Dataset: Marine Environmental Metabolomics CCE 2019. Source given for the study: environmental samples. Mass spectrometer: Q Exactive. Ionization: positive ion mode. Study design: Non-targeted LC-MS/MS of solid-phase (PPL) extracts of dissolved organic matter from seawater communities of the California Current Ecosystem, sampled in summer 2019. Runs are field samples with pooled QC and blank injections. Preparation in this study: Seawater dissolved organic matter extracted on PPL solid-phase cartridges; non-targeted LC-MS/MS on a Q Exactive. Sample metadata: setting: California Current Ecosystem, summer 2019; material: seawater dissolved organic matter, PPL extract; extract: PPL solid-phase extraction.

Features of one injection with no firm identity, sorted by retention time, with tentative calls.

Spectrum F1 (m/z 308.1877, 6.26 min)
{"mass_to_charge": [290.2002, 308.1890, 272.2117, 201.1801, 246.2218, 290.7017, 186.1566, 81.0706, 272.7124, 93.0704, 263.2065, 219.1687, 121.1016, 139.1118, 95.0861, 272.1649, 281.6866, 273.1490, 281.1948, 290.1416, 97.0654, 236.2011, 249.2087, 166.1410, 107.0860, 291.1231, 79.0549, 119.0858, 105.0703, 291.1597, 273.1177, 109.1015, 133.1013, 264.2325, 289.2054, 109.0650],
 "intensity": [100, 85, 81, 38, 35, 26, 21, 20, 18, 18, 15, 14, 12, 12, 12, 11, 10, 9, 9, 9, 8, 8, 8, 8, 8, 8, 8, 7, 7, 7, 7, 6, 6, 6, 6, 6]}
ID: Precursor loses HCl to 272.2117. By mass alone: 139.1118 C9H15O+, 121.1016 C9H13+, 119.0858 C9H11+, 109.1015 C8H13+, 109.0650 C7H9O+, 107.0860 C8H11+, 105.0703 C8H9+, 97.0654 C6H9O+, 95.0861 C7H11+, 93.0704 C7H9+, 81.0706 C6H9+, 79.0549 C6H7+.

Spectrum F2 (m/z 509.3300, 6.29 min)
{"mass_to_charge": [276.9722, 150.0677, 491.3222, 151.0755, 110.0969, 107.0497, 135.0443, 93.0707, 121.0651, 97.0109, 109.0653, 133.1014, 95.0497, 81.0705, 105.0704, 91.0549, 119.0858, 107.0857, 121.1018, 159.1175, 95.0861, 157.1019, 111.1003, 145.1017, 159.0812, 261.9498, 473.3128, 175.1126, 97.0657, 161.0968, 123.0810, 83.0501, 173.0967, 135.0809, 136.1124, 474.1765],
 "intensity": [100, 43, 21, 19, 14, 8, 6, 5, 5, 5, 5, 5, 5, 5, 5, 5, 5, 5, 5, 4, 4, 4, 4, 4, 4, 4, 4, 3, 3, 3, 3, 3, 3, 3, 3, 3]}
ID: Tentative composition C28H46NO7+. What was isolated is the M+1 isotope of that ion.

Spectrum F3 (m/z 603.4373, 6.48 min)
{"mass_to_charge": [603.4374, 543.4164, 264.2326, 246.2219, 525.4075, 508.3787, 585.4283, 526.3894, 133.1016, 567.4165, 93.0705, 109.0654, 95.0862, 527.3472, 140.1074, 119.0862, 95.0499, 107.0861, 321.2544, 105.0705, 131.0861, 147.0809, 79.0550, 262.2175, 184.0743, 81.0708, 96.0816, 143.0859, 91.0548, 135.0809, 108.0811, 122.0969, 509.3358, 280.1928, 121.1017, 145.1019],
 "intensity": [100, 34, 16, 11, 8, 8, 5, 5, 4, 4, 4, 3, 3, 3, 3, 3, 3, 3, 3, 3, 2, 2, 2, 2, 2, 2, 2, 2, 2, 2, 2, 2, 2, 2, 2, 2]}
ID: Tentative composition C35H59N2O6+.
Peak formulas, by exact mass: m/z 603.4374 C35H59N2O6+ precursor; m/z 585.4283 C35H57N2O5+ loss of H2O; m/z 567.4165 C35H55N2O4+ loss of 2 H2O; m/z 543.4164 C33H55N2O4+ loss of C2H4O2; m/z 526.3894 C33H52NO4+ loss of C2H7NO2; m/z 525.4075 C33H53N2O3+ loss of C2H6O3; m/z 508.3787 C33H50NO3+ loss of C2H9NO3; m/z 321.2544 C19H33N2O2+; m/z 264.2326 C17H30NO+; m/z 262.2175 C17H28NO+; m/z 246.2219 C17H28N+; m/z 147.0809 C10H11O+; m/z 143.0859 C11H11+; m/z 140.1074 C8H14NO+; m/z 135.0809 C9H11O+; m/z 131.0861 C10H11+; m/z 122.0969 C8H12N+; m/z 121.1017 C9H13+; m/z 119.0862 C9H11+; m/z 109.0654 C7H9O+; m/z 108.0811 C7H10N+; m/z 107.0861 C8H11+; m/z 105.0705 C8H9+; m/z 96.0816 C6H10N+; m/z 95.0862 C7H11+; m/z 95.0499 C6H7O+; m/z 93.0705 C7H9+; m/z 91.0548 C7H7+; m/z 81.0708 C6H9+; m/z 79.0550 C6H7+
